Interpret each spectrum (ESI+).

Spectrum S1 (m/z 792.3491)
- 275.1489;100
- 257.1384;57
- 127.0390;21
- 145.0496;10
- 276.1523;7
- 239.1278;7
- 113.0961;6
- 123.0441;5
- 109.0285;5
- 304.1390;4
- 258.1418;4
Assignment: Small ions: 127.0390 C6H7O3+, 109.0285 C6H5O2+. No formula scored well. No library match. Observed at 175 s.

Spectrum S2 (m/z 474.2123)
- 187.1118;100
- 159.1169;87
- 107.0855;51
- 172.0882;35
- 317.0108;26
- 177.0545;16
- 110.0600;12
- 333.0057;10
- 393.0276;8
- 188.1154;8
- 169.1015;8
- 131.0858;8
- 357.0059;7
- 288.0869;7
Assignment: Best ion formula, uncertain: C25H32NO8+. Observed at 177 s.
Peak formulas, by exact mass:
  288.0869 = C15H14NO5+
  187.1118 = C13H15O+
  177.0545 = C10H9O3+
  172.0882 = C12H12O+•
  169.1015 = C13H13+
  159.1169 = C12H15+
  131.0858 = C10H11+
  107.0855 = C8H11+

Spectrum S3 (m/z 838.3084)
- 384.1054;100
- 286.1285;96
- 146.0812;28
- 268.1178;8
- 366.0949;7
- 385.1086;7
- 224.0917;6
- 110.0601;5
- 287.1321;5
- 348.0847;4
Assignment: Small ions: 146.0812 C6H12NO3+, 110.0601 C6H8NO+. No formula scored well. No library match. Observed at 178 s.

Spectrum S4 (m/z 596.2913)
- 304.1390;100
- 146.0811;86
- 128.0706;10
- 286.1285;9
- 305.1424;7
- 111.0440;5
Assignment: Candidate ion formulas, none certain: C26H46NO14+ (96% of fragment height). If C26H46NO14+: peaks explained: 304.1390 C13H22NO7+, 286.1285 C13H20NO6+, 111.0440 C6H7O2+. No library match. Observed at 179 s.

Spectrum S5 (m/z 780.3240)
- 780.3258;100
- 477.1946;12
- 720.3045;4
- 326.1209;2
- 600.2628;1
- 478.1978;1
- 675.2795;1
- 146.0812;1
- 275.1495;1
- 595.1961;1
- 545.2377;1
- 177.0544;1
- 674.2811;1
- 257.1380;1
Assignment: Precursor loses C2H4O2 to 720.3045, C6H12O6 to 600.2628. Small ions: 146.0812 C6H12NO3+. No formula scored well. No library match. Observed at 179 s.

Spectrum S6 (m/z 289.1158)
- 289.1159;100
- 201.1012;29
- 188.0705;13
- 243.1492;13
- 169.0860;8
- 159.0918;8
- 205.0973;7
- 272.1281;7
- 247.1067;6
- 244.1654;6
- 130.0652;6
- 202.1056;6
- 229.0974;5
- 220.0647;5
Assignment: Best ion formula, uncertain: C13H18N2NaO4+. A better scan would help confirm this. Observed at 180 s.
Peak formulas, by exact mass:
  289.1159 = precursor
  229.0974 = C13H13N2O2+
  205.0973 = C11H13N2O2+
  201.1012 = C12H13N2O+
  188.0705 = C11H10NO2+
  169.0860 = C9H13O3+
  159.0918 = C10H11N2+
  130.0652 = C9H8N+

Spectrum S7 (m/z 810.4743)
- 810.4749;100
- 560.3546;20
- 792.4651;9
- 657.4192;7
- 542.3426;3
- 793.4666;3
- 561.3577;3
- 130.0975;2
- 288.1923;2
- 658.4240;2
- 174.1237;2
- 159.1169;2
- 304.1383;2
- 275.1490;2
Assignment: Precursor loses H2O to 792.4651. Small ions: 159.1169 C12H15+. No formula scored well. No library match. Observed at 181 s.

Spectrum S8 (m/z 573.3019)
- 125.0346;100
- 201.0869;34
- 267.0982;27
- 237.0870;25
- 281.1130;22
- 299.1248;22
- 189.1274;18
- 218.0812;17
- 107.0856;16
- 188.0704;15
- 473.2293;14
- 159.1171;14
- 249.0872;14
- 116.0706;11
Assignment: Likely formula C28H40N6O7 ([M+H]+, ion C28H41N6O7+). A better scan would help confirm this. Observed at 181 s.
Peak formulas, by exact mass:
  218.0812 = C12H12NO3+
  201.0869 = C8H13N2O4+
  189.1274 = C13H17O+
  188.0704 = C11H10NO2+
  159.1171 = C12H15+
  125.0346 = C5H5N2O2+
  116.0706 = C5H10NO2+
  107.0856 = C8H11+
Possible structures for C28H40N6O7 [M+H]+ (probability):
  0.09 CC(C)CC(NC(=O)C1CCCN1C(=O)CN)C(=O)NC(C(=O)NC(Cc1c[nH]c2ccccc12)C(=O)O)C(C)O (in silico)
  0.03 CCC(C)C(NC(=O)C1CCCN1C(=O)CN)C(=O)NC(C(=O)NC(Cc1c[nH]c2ccccc12)C(=O)O)C(C)O (in silico)
  0.88 other

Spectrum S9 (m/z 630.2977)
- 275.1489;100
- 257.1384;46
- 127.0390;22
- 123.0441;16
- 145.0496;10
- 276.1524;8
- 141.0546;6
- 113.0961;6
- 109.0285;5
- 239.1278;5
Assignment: Candidate ion formulas, none certain: C26H48NO16+ (96% of fragment height). If C26H48NO16+: main product ions: 275.1489 C13H23O6+, 257.1384 C13H21O5+, 239.1278 C13H19O4+, 145.0496 C6H9O4+, 141.0546 C7H9O3+, 127.0390 C6H7O3+, 123.0441 C7H7O2+, 113.0961 C7H13O+, 109.0285 C6H5O2+. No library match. Observed at 182 s.

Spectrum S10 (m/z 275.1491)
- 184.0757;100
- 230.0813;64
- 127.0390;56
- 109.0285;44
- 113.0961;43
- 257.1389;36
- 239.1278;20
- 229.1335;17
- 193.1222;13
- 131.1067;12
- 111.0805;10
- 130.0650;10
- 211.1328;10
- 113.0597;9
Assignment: Precursor loses H2O to 257.1389, 2 H2O to 239.1278, C6H10O5 to 113.0961. Small ions: 131.1067 C7H15O2+, 130.0650 C9H8N+, 113.0961 C7H13O+, 113.0597 C6H9O2+, 111.0805 C7H11O+. No formula scored well. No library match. Observed at 183 s.

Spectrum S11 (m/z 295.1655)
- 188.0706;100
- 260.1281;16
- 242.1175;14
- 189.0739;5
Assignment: Likely formula C15H19NO4 ([M+NH4]+, ion C15H23N2O4+). Some main peaks are unassigned, so the spectrum may be mixed. Observed at 183 s.

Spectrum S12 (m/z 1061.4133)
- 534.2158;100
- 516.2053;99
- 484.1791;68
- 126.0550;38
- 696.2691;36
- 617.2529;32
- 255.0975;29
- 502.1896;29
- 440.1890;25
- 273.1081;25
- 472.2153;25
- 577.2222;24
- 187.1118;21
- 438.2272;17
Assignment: Small ions: 126.0550 C6H8NO2+. No formula scored well. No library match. Observed at 184 s.

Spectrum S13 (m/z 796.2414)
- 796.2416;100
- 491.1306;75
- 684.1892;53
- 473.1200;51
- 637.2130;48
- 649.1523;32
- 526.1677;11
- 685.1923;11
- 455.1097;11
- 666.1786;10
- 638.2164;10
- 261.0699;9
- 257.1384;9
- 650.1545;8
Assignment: No formula scored well. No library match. Observed at 184 s.

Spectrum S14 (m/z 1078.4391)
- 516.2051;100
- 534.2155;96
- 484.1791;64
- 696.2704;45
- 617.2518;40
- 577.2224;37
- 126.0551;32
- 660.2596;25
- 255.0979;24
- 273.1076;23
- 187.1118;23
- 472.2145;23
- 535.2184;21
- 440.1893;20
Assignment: Small ions: 126.0551 C6H8NO2+. No formula scored well. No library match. Observed at 185 s.

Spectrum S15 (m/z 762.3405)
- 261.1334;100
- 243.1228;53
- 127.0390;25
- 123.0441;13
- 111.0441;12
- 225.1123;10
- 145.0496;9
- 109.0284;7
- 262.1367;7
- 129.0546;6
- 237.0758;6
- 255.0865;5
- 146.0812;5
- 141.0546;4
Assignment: Small ions: 127.0390 C6H7O3+, 123.0441 C7H7O2+, 111.0441 C6H7O2+, 109.0284 C6H5O2+. No formula scored well. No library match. Observed at 185 s.

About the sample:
Species: Streptomyces sp.
Acquired on: Q Exactive
Preparation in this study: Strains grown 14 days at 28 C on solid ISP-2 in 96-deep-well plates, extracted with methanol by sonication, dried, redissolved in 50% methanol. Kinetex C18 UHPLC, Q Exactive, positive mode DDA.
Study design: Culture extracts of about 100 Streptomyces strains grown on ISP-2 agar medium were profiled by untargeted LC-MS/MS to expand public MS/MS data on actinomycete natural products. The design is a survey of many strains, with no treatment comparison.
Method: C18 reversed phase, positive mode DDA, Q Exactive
Time: 14 days
Medium: ISP-2 agar
Extract: methanol
Material: culture extract
Data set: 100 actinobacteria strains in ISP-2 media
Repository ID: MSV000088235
